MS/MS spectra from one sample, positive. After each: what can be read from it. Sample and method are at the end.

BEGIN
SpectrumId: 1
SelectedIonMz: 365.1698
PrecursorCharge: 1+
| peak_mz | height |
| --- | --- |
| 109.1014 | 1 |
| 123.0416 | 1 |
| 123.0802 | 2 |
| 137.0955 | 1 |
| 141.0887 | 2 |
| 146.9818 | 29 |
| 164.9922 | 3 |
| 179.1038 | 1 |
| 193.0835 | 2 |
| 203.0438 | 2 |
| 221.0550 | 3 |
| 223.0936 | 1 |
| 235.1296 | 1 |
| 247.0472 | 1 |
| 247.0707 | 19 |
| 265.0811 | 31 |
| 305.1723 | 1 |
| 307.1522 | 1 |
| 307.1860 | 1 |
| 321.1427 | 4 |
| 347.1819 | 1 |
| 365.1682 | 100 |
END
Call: Tentative formulas, best first: C14H31NaO7P+ 0.35. tR 493 s.

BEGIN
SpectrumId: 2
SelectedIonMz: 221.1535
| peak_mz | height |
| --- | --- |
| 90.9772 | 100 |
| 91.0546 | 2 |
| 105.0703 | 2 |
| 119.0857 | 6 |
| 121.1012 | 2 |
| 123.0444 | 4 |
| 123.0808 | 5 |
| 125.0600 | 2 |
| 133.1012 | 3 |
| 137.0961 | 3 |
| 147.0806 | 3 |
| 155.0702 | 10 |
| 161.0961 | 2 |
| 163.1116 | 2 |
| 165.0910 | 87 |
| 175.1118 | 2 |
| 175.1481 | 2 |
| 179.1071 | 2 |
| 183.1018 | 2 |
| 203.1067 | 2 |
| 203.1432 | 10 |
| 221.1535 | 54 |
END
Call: Likely formula C14H20O2 ([M+H]+, ion C14H21O2+). tR 486 s.

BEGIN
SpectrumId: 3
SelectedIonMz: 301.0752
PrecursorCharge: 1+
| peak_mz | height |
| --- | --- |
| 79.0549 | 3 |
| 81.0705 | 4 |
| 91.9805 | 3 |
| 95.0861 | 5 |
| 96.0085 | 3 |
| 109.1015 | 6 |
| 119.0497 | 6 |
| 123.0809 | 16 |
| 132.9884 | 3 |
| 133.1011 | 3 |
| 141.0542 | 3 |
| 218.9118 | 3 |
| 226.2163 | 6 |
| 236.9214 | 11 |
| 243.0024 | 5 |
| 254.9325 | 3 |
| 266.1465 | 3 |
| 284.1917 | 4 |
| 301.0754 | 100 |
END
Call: Ion formula probably C18H15NaOP+. This ion alone may not settle the call. tR 499 s.

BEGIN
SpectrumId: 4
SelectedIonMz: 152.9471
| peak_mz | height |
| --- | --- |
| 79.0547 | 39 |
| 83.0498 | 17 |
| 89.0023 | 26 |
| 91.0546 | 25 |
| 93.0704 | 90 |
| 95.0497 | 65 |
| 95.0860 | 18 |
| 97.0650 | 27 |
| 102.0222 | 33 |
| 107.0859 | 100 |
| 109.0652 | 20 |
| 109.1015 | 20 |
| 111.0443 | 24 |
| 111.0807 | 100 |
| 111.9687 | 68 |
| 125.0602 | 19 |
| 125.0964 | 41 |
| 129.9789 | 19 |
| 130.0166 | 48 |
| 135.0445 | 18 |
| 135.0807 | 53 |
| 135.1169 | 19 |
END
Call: No annotation. tR 495 s.

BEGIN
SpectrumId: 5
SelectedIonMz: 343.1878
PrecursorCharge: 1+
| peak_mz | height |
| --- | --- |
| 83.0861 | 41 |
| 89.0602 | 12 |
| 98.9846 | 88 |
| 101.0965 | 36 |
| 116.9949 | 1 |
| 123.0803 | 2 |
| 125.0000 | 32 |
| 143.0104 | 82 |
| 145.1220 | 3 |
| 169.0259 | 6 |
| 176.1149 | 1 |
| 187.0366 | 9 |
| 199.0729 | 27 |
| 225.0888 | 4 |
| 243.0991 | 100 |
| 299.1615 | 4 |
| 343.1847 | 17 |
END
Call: Tentatively bis(2-butoxyethyl) 2-hydroxyethyl phosphate, CCCCOCCOP(=O)(OCCO)OCCOCCCC (C14H31O7P, [M+H]+). tR 490 s.
Peak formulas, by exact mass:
- 83.0861 C6H11+
- 89.0602 C4H9O2+
- 98.9846 H4O4P+
- 101.0965 C6H13O+
- 125.0000 C2H6O4P+
- 143.0104 C2H8O5P+
- 169.0259 C4H10O5P+
- 187.0366 C4H12O6P+
- 199.0729 C6H16O5P+
- 225.0888 C8H18O5P+
- 243.0991 C8H20O6P+
Structure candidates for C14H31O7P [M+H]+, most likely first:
- 0.63 bis(2-butoxyethyl) 2-hydroxyethyl phosphate, CCCCOCCOP(=O)(OCCO)OCCOCCCC
- 0.05 CCCCOCCOCCOP(=O)(O)OCCOCCCC (in silico)
- 0.32 not listed

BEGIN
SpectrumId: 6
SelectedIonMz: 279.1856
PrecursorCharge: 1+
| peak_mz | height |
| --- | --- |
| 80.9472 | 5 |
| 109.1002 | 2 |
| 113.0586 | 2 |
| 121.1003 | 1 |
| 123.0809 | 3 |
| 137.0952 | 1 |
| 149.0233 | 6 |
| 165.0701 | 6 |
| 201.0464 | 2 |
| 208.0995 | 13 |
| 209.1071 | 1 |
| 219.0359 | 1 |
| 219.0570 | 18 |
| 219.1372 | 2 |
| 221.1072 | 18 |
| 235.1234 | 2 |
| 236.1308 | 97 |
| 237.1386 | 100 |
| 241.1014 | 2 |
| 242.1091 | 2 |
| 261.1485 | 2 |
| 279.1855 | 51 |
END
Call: Likely formula C19H22N2 ([M+H]+, ion C19H23N2+). tR 481 s.
Peak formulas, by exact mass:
- 165.0701 C13H9+
- 208.0995 C14H12N2+•
- 221.1072 C15H13N2+ loss of C4H10
- 236.1308 C16H16N2+•
- 237.1386 C16H17N2+ loss of C3H6
- 279.1855 C19H23N2+ precursor
Structure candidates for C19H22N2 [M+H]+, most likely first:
- 0.10 CCN(c1ccc(-c2cc3ccccc3[nH]2)cc1)C(C)C (in silico)
- 0.90 not listed

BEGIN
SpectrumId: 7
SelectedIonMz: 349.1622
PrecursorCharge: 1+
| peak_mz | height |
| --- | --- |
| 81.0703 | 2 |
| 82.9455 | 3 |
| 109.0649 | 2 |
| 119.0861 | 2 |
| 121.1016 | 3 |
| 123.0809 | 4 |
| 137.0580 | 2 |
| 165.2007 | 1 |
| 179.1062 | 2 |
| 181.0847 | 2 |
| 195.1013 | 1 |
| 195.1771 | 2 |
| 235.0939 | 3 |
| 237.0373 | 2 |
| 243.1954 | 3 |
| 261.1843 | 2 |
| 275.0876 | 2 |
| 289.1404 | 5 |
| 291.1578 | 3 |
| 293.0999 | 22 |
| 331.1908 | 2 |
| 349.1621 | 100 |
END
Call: Ion formula probably C17H26NaO6+. tR 500 s.
Peak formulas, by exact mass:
- 81.0703 C6H9+
- 109.0649 C7H9O+
- 119.0861 C9H11+
- 121.1016 C9H13+
- 123.0809 C8H11O+
- 137.0580 C6H10NaO2+
- 181.0847 C8H14NaO3+
- 195.1013 C11H15O3+
- 235.0939 C11H16NaO4+
- 237.0373 C9H10NaO6+
- 261.1843 C15H26NaO2+ loss of C2O4
- 291.1578 C15H24NaO4+ loss of C2H2O2
- 293.0999 C13H18NaO6+ loss of C4H8
- 349.1621 C17H26NaO6+ precursor

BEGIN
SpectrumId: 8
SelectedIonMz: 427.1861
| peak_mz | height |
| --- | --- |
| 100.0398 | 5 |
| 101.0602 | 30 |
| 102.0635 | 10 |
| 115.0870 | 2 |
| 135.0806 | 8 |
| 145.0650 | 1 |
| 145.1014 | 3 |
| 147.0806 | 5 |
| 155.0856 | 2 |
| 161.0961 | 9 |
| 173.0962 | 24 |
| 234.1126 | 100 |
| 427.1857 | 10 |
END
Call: Tentatively CC(C)(c1ccc(OCC2CNC(=O)O2)cc1)c1ccc(OCC2CNC(=O)O2)cc1 (C23H26N2O6, [M+H]+). tR 479 s.
Peak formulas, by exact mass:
- 100.0398 C4H6NO2+
- 101.0602 C5H9O2+
- 135.0806 C9H11O+
- 147.0806 C10H11O+
- 161.0961 C11H13O+
- 173.0962 C12H13O+
- 234.1126 C13H16NO3+
- 427.1857 C23H27N2O6+ precursor
Structure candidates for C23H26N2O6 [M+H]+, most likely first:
- 0.52 CC(C)(c1ccc(OCC2CNC(=O)O2)cc1)c1ccc(OCC2CNC(=O)O2)cc1
- 0.03 CC(C)(c1ccc(OCC2COC(=N)O2)cc1)c1ccc(OCC2COC(=N)O2)cc1 (in silico)
- 0.45 not listed

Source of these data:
MS platform: Q Exactive
Run details: method: positive mode; run type: blank
Dataset: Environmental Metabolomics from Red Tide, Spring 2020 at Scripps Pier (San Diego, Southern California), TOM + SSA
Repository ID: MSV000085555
